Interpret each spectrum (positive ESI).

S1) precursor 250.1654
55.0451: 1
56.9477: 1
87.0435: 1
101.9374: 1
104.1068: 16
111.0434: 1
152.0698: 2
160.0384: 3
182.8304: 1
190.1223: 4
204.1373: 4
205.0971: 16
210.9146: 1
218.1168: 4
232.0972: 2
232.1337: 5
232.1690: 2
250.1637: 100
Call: Losses from the precursor: C6H10O4 to 104.1068. By mass alone: 104.1068 C5H14NO+. Often a marker: 104.1068 (choline); isomers are possible. Retention time: 0.8 min.

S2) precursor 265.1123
120.0807: 23 C8H10N+ (C4H7N3OS lost)
122.0712: 100 C6H8N3+ (C6H9NOS lost)
123.0793: 27 C6H9N3+•
144.0470: 11 C6H10NOS+ (C6H7N3 lost)
149.0226: 12
150.0658: 10 C7H8N3O+ (C5H9NS lost)
167.0925: 31 C7H11N4O+ (C5H6S lost)
168.1375: 13
194.9657: 8
204.1013: 8
205.1220: 8
207.0647: 17
220.0894: 18 C11H14N3S+ (CH3NO lost)
221.1283: 35
237.1170: 18 C11H17N4S+ (CO lost)
247.1098: 9
247.1451: 44
265.1105: 78 C12H17N4OS+ precursor
Call: Composition C12H17N4OS+; not identified further. Class: Diazines. This scan alone may not settle the call. Retention time: 0.8 min.

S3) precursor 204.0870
84.0443: 49 C4H6NO+ (C4H8O4 lost)
126.0549: 100 C6H8NO2+ (C2H6O3 lost)
134.0387: 6
138.0346: 11
138.0548: 22 C7H8NO2+ (CH6O3 lost)
144.0655: 11 C6H10NO3+ (C2H4O2 lost)
162.0898: 4
164.0486: 6
168.1012: 7
173.0059: 11
176.1069: 10
178.0282: 6
186.0749: 4
189.0772: 4
204.0847: 10 C8H14NO5+ precursor
Call: Likely formula C8H13NO5 ([M+H]+, ion C8H14NO5+). This scan alone may not settle the call. Retention time: 1.0 min.

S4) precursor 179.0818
81.0697: 20 C6H9+ (C3H2N2O2 lost)
106.0647: 6 C7H8N+ (C2H3NO2 lost)
108.0806: 33 C7H10N+ (C2HNO2 lost)
124.0756: 32 C7H10NO+ (C2HNO lost)
133.1012: 9
151.0865: 100 C8H11N2O+ (CO lost)
151.1095: 4
161.0963: 7
179.0823: 53 C9H11N2O2+ precursor
Call: Ion formula probably C9H11N2O2+. Retention time: 1.1 min.

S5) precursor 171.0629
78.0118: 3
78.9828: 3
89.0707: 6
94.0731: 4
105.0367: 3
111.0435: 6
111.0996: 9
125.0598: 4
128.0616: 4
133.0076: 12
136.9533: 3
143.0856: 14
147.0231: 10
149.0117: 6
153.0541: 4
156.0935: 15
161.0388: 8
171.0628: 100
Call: Ion formula probably C6H12NaO4+. The call may need more than this one scan. Retention time: 1.7 min.

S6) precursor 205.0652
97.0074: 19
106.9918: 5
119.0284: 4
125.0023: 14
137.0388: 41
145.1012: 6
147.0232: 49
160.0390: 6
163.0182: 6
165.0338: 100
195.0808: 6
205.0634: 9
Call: Tentative formulas, best first: C15H9O+ (score 0.78, explains 42%). Retention time: 1.9 min.

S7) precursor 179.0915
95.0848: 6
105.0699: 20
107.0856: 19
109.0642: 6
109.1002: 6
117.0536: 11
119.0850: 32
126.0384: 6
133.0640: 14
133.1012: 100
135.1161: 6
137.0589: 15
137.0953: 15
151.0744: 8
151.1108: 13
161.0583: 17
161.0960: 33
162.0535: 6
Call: Unassigned. Retention time: 2.2 min.

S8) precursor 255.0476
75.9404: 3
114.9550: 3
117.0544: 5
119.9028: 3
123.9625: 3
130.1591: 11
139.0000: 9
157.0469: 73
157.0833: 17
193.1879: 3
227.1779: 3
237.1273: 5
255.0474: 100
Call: By mass alone: 117.0544 C5H9O3+. Retention time: 3.6 min.

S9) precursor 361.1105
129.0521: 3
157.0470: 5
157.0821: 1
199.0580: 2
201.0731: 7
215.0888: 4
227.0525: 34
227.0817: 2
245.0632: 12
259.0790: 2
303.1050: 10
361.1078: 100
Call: Tentative formulas, best first: C13H22NaO10+ (score 0.81, explains 76%). If right, neutral C13H22O10, [M+Na]+. Under C13H22NaO10+: fragments: 303.1050 C11H20NaO8+, 259.0790 C9H16NaO7+, 245.0632 C8H14NaO7+, 227.0525 C8H12NaO6+, 215.0888 C8H16NaO5+, 201.0731 C7H14NaO5+, 199.0580 C7H12NaO5+, 157.0470 C5H10NaO4+, 129.0521 C4H10NaO3+. Retention time: 4.5 min.

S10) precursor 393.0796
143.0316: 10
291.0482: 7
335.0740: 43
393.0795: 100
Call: Tentative formulas, best first: C16H18NaO10+ (score 0.77, explains 75%). If right, neutral C16H18O10, [M+Na]+. Under C16H18NaO10+: fragments: 335.0740 C14H16NaO8+, 291.0482 C12H12NaO7+, 143.0316 C4H8NaO4+. Retention time: 7.7 min.

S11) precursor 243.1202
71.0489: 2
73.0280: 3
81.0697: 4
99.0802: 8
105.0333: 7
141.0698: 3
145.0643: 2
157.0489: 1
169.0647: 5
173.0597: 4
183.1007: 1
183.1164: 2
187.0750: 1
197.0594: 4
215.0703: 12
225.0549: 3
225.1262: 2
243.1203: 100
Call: By mass alone: 141.0698 C11H9+, 99.0802 C6H11O+, 81.0697 C6H9+, 73.0280 C3H5O2+, 71.0489 C4H7O+. Retention time: 8.2 min.

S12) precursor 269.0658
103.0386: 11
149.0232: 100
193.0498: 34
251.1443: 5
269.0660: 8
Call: Tentative formulas, best first: C12H13O7+ (score 0.91, explains 45%). If right, neutral C12H12O7, [M+H]+. Under C12H13O7+: peaks explained: 193.0498 C10H9O4+, 149.0232 C8H5O3+, 103.0386 C4H7O3+. Retention time: 8.5 min.

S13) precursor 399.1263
139.0001: 8 C4H4NaO4+
171.0628: 14 C6H12NaO4+
197.0420: 19 C7H10NaO5+
255.0841: 12 C10H16NaO6+ (C6H8O4 lost)
269.0631: 80 C10H14NaO7+ (C6H10O3 lost)
327.1050: 100 C13H20NaO8+ (C3H4O2 lost)
399.1251: 24 C16H24NaO10+ precursor
Call: Ion formula probably C16H24NaO10+. Retention time: 8.9 min.

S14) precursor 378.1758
75.0434: 5 C3H7O2+
97.0646: 24 C6H9O+
115.0753: 100 C6H11O2+
131.0704: 14 C6H11O3+
316.2373: 10
334.2461: 8
Call: Likely formula C16H24O9 ([M+NH4]+, ion C16H28NO9+). This ion alone may not settle the call. Retention time: 9.0 min.

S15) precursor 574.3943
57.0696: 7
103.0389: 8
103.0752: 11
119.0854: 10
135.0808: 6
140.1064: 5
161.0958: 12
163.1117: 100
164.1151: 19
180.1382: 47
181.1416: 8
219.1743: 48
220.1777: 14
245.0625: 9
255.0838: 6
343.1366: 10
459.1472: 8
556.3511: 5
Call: By mass alone: 163.1117 C11H15O+, 161.0958 C11H13O+, 135.0808 C9H11O+, 119.0854 C9H11+, 103.0752 C5H11O2+, 103.0389 C4H7O3+, 57.0696 C4H9+. Retention time: 9.8 min.

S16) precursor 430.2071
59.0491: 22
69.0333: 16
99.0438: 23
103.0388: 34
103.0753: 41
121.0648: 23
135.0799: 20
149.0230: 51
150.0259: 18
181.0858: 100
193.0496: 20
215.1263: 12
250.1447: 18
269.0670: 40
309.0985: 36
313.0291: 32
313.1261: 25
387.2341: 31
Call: Losses from the precursor: C6H12O6 to 250.1447. By mass alone: 149.0230 C8H5O3+, 121.0648 C8H9O+, 103.0753 C5H11O2+, 103.0388 C4H7O3+, 99.0438 C5H7O2+, 69.0333 C4H5O+, 59.0491 C3H7O+. Often a marker: 149.0230 (phthalate); isomers are possible. Retention time: 10.5 min.

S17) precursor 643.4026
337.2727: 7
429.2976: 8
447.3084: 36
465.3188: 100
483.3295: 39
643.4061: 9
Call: No confident match or formula. Retention time: 10.5 min.

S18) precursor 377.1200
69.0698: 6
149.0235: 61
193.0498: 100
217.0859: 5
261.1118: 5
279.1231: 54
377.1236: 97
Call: By mass alone: 69.0698 C5H9+. Tentative formulas, best first: C15H25N2O5S2+ (score 0.32, explains 91%); C20H19F2O5+ (score 0.18, explains 97%); C17H22NaO8+ (score 0.15, explains 94%). Retention time: 11.9 min.

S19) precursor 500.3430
59.0490: 31 C3H7O+
117.0545: 100 C5H9O3+
135.0645: 6 C5H11O4+
143.0702: 28 C7H11O3+
Call: Likely formula C23H46O10 ([M+NH4]+, ion C23H50NO10+). This ion alone may not settle the call. Retention time: 12.0 min.

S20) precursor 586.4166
59.0490: 30 C3H7O+
117.0547: 100 C5H9O3+
149.0235: 12 C8H5O3+
189.0544: 6 C11H9O3+
193.0501: 13 C10H9O4+
194.0523: 7
207.0654: 5 C11H11O4+
255.0864: 5 C12H15O6+
295.1168: 7 C15H19O6+
296.1214: 8
Call: Likely formula C28H56O11 ([M+NH4]+, ion C28H60NO11+). Retention time: 13.6 min.

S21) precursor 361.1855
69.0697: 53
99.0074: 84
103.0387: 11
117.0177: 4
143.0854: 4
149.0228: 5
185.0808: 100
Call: Tentative formulas, best first: C17H29O8+ (score 0.90, explains 78%). If right, neutral C17H28O8, [M+H]+. Under C17H29O8+: fragment formulas: 185.0808 C9H13O4+, 149.0228 C8H5O3+, 143.0854 C11H11+, 117.0177 C4H5O4+, 103.0387 C4H7O3+, 99.0074 C4H3O3+, 69.0697 C5H9+. Retention time: 15.1 min.

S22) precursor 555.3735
73.0646: 98 C4H9O+
131.0701: 100 C6H11O3+
147.0800: 4 C10H11O+
149.0231: 13 C8H5O3+
193.0493: 9 C10H9O4+
194.1553: 5
294.2070: 6
416.2628: 4
511.3528: 5
Call: Ion formula probably C27H55O11+. This ion alone may not settle the call. Retention time: 15.7 min.

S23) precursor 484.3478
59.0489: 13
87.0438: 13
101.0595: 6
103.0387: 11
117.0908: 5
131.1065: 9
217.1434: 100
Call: Tentative formulas, best first: C23H50NO9+ (score 0.85, explains 90%). If right, neutral C23H46O9, [M+NH4]+. Under C23H50NO9+: peaks explained: 217.1434 C11H21O4+, 131.1065 C7H15O2+, 117.0908 C6H13O2+, 103.0387 C4H7O3+, 101.0595 C5H9O2+, 87.0438 C4H7O2+, 59.0489 C3H7O+. Retention time: 16.1 min.

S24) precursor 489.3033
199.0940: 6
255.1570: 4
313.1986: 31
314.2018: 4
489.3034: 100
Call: Tentative formulas, best first: C23H46NaO9+ (score 0.60, explains 72%). If right, neutral C23H46O9, [M+Na]+. Under C23H46NaO9+: peaks explained: 313.1986 C15H30NaO5+, 255.1570 C12H24NaO4+, 199.0940 C8H16NaO4+. Retention time: 16.2 min.

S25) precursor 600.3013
59.0490: 45 C3H7O+
69.0698: 9 C5H9+
101.0596: 49 C5H9O2+
107.0859: 7 C8H11+
117.0545: 100 C5H9O3+
131.0703: 6 C6H11O3+
149.0233: 33 C8H5O3+
150.0265: 9
159.0655: 16 C7H11O4+
186.8497: 6
189.0548: 10 C11H9O3+
193.0510: 10
200.7599: 6
201.9219: 8
207.0657: 20 C11H11O4+
217.0856: 9 C13H13O3+
293.1407: 10 C19H19NO2+•
319.8979: 6
Call: Likely formula C29H42O12 ([M+NH4]+, ion C29H46NO12+). This ion alone may not settle the call. Retention time: 16.4 min.

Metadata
Source given for the study: environmental samples
Acquired on: Q Exactive
Preparation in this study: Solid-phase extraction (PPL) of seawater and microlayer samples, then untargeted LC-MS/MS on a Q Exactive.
Run details: material: filter; setting: seaspray mesocosm; extract: solid-phase extraction (PPL)
Title: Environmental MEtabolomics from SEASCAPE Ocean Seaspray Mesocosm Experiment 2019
